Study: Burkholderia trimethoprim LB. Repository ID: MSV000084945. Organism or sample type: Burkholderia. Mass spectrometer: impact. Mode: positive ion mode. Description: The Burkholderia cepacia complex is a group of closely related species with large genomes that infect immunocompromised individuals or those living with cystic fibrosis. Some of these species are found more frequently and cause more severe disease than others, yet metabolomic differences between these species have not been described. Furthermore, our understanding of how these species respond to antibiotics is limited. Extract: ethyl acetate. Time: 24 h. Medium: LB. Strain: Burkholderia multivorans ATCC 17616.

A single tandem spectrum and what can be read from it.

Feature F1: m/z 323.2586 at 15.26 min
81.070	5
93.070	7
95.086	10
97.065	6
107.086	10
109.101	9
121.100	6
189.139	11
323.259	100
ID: Ion formula C20H35O3+; adduct and structure open.
